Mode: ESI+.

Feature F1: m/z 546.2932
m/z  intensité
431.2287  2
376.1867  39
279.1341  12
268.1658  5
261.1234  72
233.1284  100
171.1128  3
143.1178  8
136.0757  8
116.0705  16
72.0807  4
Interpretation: Tentatively CC(N)C(=O)NC(C(=O)N1CCCC1C(=O)NC(Cc1ccc(O)cc1)C(=O)N1CCCC1C(=O)O)C(C)C or a related isomer (C27H39N5O7, [M+H]+). Class: Polypeptides. Estimated probability 0.62. tR 209 s.
Assigned peaks: 376.1867 = C19H26N3O5+; 279.1341 = C14H19N2O4+; 268.1658 = C13H22N3O3+; 261.1234 = C14H17N2O3+; 233.1284 = C13H17N2O2+; 143.1178 = C7H15N2O+; 136.0757 = C8H10NO+; 116.0705 = C5H10NO2+; 72.0807 = C4H10N+
Structure candidates for C27H39N5O7 [M+H]+, most likely first: CC(N)C(=O)NC(C(=O)N1CCCC1C(=O)NC(Cc1ccc(O)cc1)C(=O)N1CCCC1C(=O)O)C(C)C 0.62; none of these 0.38

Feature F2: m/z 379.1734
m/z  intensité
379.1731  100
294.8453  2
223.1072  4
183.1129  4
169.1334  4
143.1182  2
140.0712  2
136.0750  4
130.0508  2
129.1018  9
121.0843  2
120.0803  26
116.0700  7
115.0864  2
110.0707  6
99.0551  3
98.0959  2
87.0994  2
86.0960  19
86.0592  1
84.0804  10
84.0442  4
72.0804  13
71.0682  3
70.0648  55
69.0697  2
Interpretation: Fragments with one fitting formula: 169.1334 C9H17N2O+, 120.0803 C8H10N+, 116.0700 C5H10NO2+, 110.0707 C5H8N3+, 99.0551 C4H7N2O+, 86.0960 C5H12N+, 84.0804 C5H10N+, 84.0442 C4H6NO+, 72.0804 C4H10N+, 70.0648 C4H8N+. Often a marker: 120.0803 (phenylalanine immonium), 86.0960 (leucine or isoleucine immonium), 84.0804 (lysine or pipecolate immonium); isomers are possible. Tentative formulas, best first: C16H23N6O5+ (94% of fragment height). tR 211 s.

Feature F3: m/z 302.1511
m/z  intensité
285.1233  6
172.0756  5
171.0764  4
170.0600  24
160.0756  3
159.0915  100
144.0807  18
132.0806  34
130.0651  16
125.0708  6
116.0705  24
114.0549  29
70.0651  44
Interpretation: [M+H]+ of C16H19N3O3; probably trp-pro, NC(Cc1c[nH]c2ccccc12)C(=O)N1CCCC1C(=O)O or a near isomer. Estimated probability 0.82. tR 217 s.
Assigned peaks: 285.1233 = C16H17N2O3+; 172.0756 = C11H10NO+; 170.0600 = C11H8NO+; 159.0915 = C10H11N2+; 144.0807 = C10H10N+; 132.0806 = C9H10N+; 130.0651 = C9H8N+; 125.0708 = C6H9N2O+; 116.0705 = C5H10NO2+; 114.0549 = C5H8NO2+; 70.0651 = C4H8N+
Structure candidates for C16H19N3O3 [M+H]+, most likely first: trp-pro, NC(Cc1c[nH]c2ccccc12)C(=O)N1CCCC1C(=O)O 0.82; none of these 0.18

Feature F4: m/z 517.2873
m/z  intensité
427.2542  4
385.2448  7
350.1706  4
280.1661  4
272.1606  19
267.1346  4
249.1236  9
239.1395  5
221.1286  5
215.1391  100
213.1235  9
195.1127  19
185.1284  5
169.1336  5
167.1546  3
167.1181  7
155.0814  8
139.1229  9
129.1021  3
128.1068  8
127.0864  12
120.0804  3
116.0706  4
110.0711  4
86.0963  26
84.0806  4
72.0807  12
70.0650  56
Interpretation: Fragments with one fitting formula: 167.1181 C9H15N2O+, 155.0814 C7H11N2O2+, 139.1229 C8H15N2+, 128.1068 C7H14NO+, 127.0864 C6H11N2O+, 86.0963 C5H12N+, 72.0807 C4H10N+, 70.0650 C4H8N+. Often a marker: 86.0963 (leucine or isoleucine immonium), 70.0650 (proline immonium); isomers are possible. Tentative formulas, best first: C23H41N4O9+ (100% of fragment height). tR 220 s.

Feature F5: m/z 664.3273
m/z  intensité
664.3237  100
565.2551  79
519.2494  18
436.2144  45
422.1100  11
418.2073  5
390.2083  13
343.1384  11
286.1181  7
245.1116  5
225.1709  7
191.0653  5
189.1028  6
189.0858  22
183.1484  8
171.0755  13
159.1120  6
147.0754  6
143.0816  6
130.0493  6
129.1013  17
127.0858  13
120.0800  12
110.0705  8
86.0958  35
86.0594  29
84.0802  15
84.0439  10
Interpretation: Likely formula C28H47N7O10 ([M+Na]+, ion C28H47N7NaO10+). This scan alone may not settle the call. Estimated probability 0.85. tR 212 s.
Assigned peaks: 664.3237 = precursor; 422.1100 = C19H20NO10+; 286.1181 = C15H16N3O3+; 225.1709 = C11H21N4O+; 189.1028 = C11H13N2O+; 189.0858 = C6H10N6Na+; 183.1484 = C10H19N2O+; 171.0755 = C7H11N2O3+; 159.1120 = C7H15N2O2+; 143.0816 = C6H11N2O2+; 130.0493 = C5H8NO3+; 129.1013 = C6H13N2O+; 127.0858 = C6H11N2O+; 120.0800 = C8H10N+; 110.0705 = C5H8N3+; 86.0958 = C5H12N+; 86.0594 = C4H8NO+; 84.0802 = C5H10N+; 84.0439 = C4H6NO+

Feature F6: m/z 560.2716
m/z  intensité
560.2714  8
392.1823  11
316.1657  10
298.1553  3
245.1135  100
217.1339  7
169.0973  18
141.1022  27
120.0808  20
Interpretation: [M+H]+ of C27H37N5O8; probably CC(N)C(=O)N1CCCC1C(=O)NC(Cc1ccccc1)C(=O)N1CCCC1C(=O)NC(CCC(=O)O)C(=O)O or a near isomer. Estimated probability 0.77. tR 212 s.
Assigned peaks: 560.2714 = precursor; 392.1823 = C19H26N3O6+; 316.1657 = C17H22N3O3+; 245.1135 = C10H17N2O5+; 217.1339 = C13H17N2O+; 169.0973 = C8H13N2O2+; 141.1022 = C7H13N2O+; 120.0808 = C8H10N+
Structure candidates for C27H37N5O8 [M+H]+, most likely first: CC(N)C(=O)N1CCCC1C(=O)NC(Cc1ccccc1)C(=O)N1CCCC1C(=O)NC(CCC(=O)O)C(=O)O 0.77; none of these 0.23

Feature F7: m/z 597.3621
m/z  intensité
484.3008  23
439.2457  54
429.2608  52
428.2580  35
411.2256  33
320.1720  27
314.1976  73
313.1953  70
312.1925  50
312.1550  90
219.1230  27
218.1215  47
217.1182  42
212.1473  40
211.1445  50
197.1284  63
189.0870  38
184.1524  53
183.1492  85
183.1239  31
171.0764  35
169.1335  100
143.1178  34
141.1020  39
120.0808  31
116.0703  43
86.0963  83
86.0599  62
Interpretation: Likely formula C28H48N6O8 ([M+H]+, ion C28H49N6O8+). This scan alone may not settle the call. Estimated probability 0.90. tR 217 s.
Assigned peaks: 484.3008 = C24H42N3O7+; 429.2608 = C21H37N2O7+; 320.1720 = C15H22N5O3+; 313.1953 = C24H25+; 312.1925 = C15H26N3O4+; 312.1550 = C14H22N3O5+; 217.1182 = C9H17N2O4+; 211.1445 = C11H19N2O2+; 197.1284 = C10H17N2O2+; 189.0870 = C7H13N2O4+; 183.1492 = C10H19N2O+; 183.1239 = C8H15N4O+; 171.0764 = C7H11N2O3+; 169.1335 = C9H17N2O+; 143.1178 = C7H15N2O+; 141.1020 = C7H13N2O+; 120.0808 = C8H10N+; 116.0703 = C5H10NO2+; 86.0963 = C5H12N+; 86.0599 = C4H8NO+

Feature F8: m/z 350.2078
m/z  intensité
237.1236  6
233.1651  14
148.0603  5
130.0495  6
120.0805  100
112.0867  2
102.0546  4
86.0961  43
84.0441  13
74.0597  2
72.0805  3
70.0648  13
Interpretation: Tentatively Phe-Ile-Ala, CCC(C)C(NC(=O)C(N)Cc1ccccc1)C(=O)NC(C)C(=O)O or a related isomer (C18H27N3O4, [M+H]+). Estimated probability 0.51. tR 219 s.
Assigned peaks: 237.1236 = C12H17N2O3+; 233.1651 = C14H21N2O+; 148.0603 = C5H10NO4+; 130.0495 = C5H8NO3+; 120.0805 = C8H10N+; 86.0961 = C5H12N+; 84.0441 = C4H6NO+; 70.0648 = C4H8N+
Structure candidates for C18H27N3O4 [M+H]+, most likely first: Phe-Ile-Ala, CCC(C)C(NC(=O)C(N)Cc1ccccc1)C(=O)NC(C)C(=O)O 0.06; Leu-Phe-Ala, CC(C)CC(N)C(=O)NC(Cc1ccccc1)C(=O)NC(C)C(=O)O 0.06; Ile-Phe-Ala, CCC(C)C(N)C(=O)NC(Cc1ccccc1)C(=O)NC(C)C(=O)O 0.04; Phe-Ala-Ile, CCC(C)C(NC(=O)C(C)NC(=O)C(N)Cc1ccccc1)C(=O)O 0.03; none of these 0.81

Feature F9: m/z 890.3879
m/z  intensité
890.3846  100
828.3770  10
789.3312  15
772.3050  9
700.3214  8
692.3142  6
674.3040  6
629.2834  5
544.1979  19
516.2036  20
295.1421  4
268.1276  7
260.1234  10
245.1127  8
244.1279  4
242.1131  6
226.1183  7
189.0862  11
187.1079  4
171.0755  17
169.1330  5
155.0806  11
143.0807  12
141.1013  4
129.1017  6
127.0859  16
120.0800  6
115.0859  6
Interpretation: Best ion formula, uncertain: C37H57N9NaO15+. Another ion of the same compound would help confirm this. Estimated probability 0.76. tR 208 s.
Assigned peaks: 890.3846 = precursor; 244.1279 = C9H15N7Na+; 226.1183 = C10H16N3O3+; 187.1079 = C8H15N2O3+; 171.0755 = C7H11N2O3+; 169.1330 = C9H17N2O+; 155.0806 = C7H11N2O2+; 143.0807 = C6H11N2O2+; 141.1013 = C7H13N2O+; 129.1017 = C6H13N2O+; 127.0859 = C6H11N2O+; 120.0800 = C8H10N+; 115.0859 = C5H11N2O+

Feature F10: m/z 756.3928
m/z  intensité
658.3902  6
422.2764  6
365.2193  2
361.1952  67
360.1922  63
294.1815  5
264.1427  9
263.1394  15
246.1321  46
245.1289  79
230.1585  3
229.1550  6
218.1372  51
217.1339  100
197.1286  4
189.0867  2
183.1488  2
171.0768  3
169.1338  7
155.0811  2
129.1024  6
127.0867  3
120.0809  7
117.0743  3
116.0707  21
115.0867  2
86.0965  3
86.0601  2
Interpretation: Best ion formula, uncertain: C37H54N7O10+. Estimated probability 0.89. tR 215 s.
Assigned peaks: 658.3902 = C33H52N7O7+; 294.1815 = C15H24N3O3+; 263.1394 = C14H19N2O3+; 245.1289 = C14H17N2O2+; 229.1550 = C11H21N2O3+; 217.1339 = C13H17N2O+; 197.1286 = C10H17N2O2+; 169.1338 = C9H17N2O+; 129.1024 = C6H13N2O+; 120.0809 = C8H10N+; 116.0707 = C5H10NO2+

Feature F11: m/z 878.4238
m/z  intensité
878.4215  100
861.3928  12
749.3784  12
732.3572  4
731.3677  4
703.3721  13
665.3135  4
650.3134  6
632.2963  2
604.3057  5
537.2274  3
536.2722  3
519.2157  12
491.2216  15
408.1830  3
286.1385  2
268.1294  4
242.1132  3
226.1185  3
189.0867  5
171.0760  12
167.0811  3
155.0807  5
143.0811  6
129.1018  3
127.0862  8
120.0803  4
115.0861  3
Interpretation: Likely formula C37H61N9O14 ([M+Na]+, ion C37H61N9NaO14+). Another ion of the same compound would help confirm this. Estimated probability 0.78. tR 218 s.
Assigned peaks: 878.4215 = precursor; 861.3928 = C37H58N8NaO14+; 749.3784 = C32H54N8NaO11+; 226.1185 = C10H16N3O3+; 171.0760 = C7H11N2O3+; 167.0811 = C8H11N2O2+; 155.0807 = C7H11N2O2+; 143.0811 = C6H11N2O2+; 129.1018 = C6H13N2O+; 127.0862 = C6H11N2O+; 120.0803 = C8H10N+; 115.0861 = C5H11N2O+

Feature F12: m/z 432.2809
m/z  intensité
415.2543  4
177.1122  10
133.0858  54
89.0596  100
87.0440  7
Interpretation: [M+NH4]+ of C18H38O10, probably Nonaethylene glycol, OCCOCCOCCOCCOCCOCCOCCOCCOCCO. Estimated probability 0.88. tR 213 s.
Assigned peaks: 177.1122 = C8H17O4+; 89.0596 = C4H9O2+; 87.0440 = C4H7O2+
Structure candidates for C18H38O10 [M+NH4]+, most likely first: Nonaethylene glycol, OCCOCCOCCOCCOCCOCCOCCOCCOCCO 0.88; none of these 0.12

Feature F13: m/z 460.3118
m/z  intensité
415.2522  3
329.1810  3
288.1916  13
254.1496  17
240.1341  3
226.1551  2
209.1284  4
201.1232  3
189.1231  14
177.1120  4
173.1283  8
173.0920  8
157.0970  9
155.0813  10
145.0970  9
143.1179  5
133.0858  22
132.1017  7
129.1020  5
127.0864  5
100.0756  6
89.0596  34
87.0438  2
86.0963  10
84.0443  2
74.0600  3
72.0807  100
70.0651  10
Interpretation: Fragments with one fitting formula: 173.1283 C8H17N2O2+, 173.0920 C7H13N2O3+, 157.0970 C7H13N2O2+, 155.0813 C7H11N2O2+, 145.0970 C6H13N2O2+, 132.1017 C6H14NO2+, 127.0864 C6H11N2O+, 100.0756 C5H10NO+, 89.0596 C4H9O2+, 86.0963 C5H12N+, 72.0807 C4H10N+, 70.0651 C4H8N+. Often a marker: 89.0596 (polyethylene glycol unit); isomers are possible. tR 214 s.

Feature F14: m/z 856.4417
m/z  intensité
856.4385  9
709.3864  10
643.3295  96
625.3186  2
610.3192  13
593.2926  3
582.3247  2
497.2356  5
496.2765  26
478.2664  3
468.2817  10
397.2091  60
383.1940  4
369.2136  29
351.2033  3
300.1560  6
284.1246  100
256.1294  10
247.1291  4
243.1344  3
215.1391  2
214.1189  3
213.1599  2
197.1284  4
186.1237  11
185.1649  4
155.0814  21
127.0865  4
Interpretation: Likely formula C37H61N9O14 ([M+H]+, ion C37H62N9O14+). Estimated probability 0.82. tR 214 s.
Assigned peaks: 856.4385 = precursor; 197.1284 = C10H17N2O2+; 186.1237 = C8H16N3O2+; 155.0814 = C7H11N2O2+; 127.0865 = C6H11N2O+
Structure candidates for C37H61N9O14 [M+H]+, most likely first: CCC(C)C(NC(=O)C(CCC(=O)O)NC(=O)CNC(=O)C1CCCN1C(=O)C(NC(=O)C(N)CC(N)=O)C(C)C)C(=O)NC(C(=O)NC(CCC(=O)O)C(=O)O)C(C)C (in silico) 0.07; CC(C)CC(NC(=O)C(CCC(=O)O)NC(=O)CNC(=O)C1CCCN1C(=O)C(NC(=O)C(N)CC(N)=O)C(C)C)C(=O)NC(C(=O)NC(CCC(=O)O)C(=O)O)C(C)C (in silico) 0.04; none of these 0.89

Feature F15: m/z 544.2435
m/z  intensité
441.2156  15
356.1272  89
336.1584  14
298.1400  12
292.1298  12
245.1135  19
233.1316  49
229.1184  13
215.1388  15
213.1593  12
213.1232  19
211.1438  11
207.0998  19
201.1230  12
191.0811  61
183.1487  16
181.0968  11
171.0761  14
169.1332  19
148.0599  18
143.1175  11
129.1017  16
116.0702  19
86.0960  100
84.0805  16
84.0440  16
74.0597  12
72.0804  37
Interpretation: Best ion formula, uncertain: C23H38N5O8S+. Estimated probability 0.75. tR 209 s.
Assigned peaks: 441.2156 = C20H33N4O5S+; 356.1272 = C15H22N3O5S+; 298.1400 = C13H20N3O5+; 292.1298 = C14H18N3O4+; 245.1135 = C10H17N2O5+; 229.1184 = C10H17N2O4+; 215.1388 = C10H19N2O3+; 213.1593 = C11H21N2O2+; 213.1232 = C10H17N2O3+; 211.1438 = C11H19N2O2+; 207.0998 = C10H13N3O2+•; 201.1230 = C9H17N2O3+; 191.0811 = C10H11N2O2+; 183.1487 = C10H19N2O+; 181.0968 = C9H13N2O2+; 171.0761 = C7H11N2O3+; 169.1332 = C9H17N2O+; 148.0599 = C5H10NO4+; 143.1175 = C7H15N2O+; 129.1017 = C6H13N2O+; 116.0702 = C5H10NO2+; 86.0960 = C5H12N+; 84.0805 = C5H10N+; 84.0440 = C4H6NO+; 74.0597 = C3H8NO+; 72.0804 = C4H10N+

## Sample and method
Source: Burkholderia
Instrument: Orbitrap ID-X
Sample: extract: XAD resin; medium: M20; method: Orbitrap ID-X LC-MS/MS
Data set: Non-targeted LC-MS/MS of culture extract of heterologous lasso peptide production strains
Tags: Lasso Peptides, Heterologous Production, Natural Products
